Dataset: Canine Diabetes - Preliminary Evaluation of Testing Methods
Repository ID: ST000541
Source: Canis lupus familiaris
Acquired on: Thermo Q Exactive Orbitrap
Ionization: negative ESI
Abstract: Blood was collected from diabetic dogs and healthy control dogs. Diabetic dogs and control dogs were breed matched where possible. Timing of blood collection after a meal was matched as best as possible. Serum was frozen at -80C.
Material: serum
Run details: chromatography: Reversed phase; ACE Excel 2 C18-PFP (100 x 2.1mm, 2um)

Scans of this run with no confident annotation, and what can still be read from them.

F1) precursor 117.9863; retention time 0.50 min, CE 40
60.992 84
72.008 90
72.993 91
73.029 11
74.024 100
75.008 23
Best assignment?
Ion formula C3HO5-; adduct and structure open. The selected precursor is its M+1 isotope peak. The spectrum may be mixed.

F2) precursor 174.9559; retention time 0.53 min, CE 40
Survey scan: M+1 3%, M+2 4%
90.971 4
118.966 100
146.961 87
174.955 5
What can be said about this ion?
Likely calcium adduct ion: CaC3H3O6-. Confidence 0.89.

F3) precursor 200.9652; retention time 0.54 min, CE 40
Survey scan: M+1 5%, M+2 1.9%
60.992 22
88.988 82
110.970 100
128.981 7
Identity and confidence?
Likely inorganic or metal-containing ion. Confidence 0.80.

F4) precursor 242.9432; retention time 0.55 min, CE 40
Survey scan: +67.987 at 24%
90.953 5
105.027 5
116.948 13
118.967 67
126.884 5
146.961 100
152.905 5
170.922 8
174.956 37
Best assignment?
Likely inorganic or metal-containing ion. Confidence 0.80.

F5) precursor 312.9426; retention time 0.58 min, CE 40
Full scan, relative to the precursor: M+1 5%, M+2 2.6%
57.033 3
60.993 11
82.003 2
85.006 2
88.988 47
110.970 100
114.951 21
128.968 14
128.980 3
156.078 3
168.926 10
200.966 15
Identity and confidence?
Likely inorganic or metal-containing ion. Confidence 0.80.

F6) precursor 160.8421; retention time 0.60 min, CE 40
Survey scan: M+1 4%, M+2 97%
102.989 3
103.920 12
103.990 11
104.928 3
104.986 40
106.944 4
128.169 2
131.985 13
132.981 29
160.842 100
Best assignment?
Likely inorganic or metal-containing ion. Confidence 0.80.

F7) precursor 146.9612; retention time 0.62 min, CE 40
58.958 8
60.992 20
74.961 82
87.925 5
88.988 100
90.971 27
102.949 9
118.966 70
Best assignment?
Likely inorganic or metal-containing ion. Confidence 0.80. The spectrum may be mixed.

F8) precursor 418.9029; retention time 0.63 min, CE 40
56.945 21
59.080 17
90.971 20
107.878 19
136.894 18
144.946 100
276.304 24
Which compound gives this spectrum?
Likely inorganic or metal-containing ion. Confidence 0.65.

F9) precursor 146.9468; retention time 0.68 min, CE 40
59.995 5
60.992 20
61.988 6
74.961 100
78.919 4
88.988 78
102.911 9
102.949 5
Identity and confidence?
Likely inorganic or metal-containing ion. A better scan would help confirm this. Confidence 0.78.

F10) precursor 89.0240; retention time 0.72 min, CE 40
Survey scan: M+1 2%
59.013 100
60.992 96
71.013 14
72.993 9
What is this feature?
C3H5O3-; most likely C3H6O3 as [M-H]-. No structure assigned. Confidence 0.89.
Peak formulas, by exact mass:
  72.993 = C2HO3-
  71.013 = C3H3O2-
  60.992 = CHO3-
  59.013 = C2H3O2-
Candidates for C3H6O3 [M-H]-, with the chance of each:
  3-hydroxypropionic acid, O=C(O)CCO, p=25%
  Dihydroxyacetone, O=C(CO)CO, p=14%
  oxetane-2,2-diol, OC1(O)CCO1, p=3%
  something else, p=58%

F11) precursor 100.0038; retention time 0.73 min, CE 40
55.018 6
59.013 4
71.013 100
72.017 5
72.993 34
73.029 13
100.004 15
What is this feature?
Best ion formula, uncertain: C3H2NO3-. A better scan would help confirm this. Some main peaks are unassigned, so the spectrum may be mixed.

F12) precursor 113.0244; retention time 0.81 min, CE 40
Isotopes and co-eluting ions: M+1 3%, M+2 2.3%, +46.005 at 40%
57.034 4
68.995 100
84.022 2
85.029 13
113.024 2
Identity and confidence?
C5H5O3-; most likely C5H6O3 as [M-H]-. No structure assigned. Some main peaks are unassigned, so the spectrum may be mixed.

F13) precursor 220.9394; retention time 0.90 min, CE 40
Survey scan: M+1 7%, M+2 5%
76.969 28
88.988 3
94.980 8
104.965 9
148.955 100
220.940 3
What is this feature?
Likely inorganic or metal-containing ion. Confidence 0.80.

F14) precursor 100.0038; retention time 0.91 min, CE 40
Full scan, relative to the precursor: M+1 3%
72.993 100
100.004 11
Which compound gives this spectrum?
C3H2NO3-; most likely C3H3NO3 as [M-H]-. No structure assigned. A better scan would help confirm this. Confidence 0.72.
Peak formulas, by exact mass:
  100.004 = C3H2NO3- precursor
  72.993 = C2HO3-
Candidates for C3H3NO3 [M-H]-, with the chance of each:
  2-cyano-2-hydroxyacetic acid, N#CC(O)C(=O)O (in silico), p=11%
  4-hydroxy-2H-1,2-oxazol-5-one, O=c1o[nH]cc1O, p=3%
  something else, p=86%

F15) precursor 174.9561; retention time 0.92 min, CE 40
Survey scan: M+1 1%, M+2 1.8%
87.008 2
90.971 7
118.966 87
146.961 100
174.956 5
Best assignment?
Likely calcium adduct ion: CaC3H3O6-. Confidence 0.89.

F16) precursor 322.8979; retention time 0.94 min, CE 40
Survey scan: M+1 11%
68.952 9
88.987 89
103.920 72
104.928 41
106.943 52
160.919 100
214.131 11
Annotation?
Likely inorganic or metal-containing ion. Confidence 0.80.
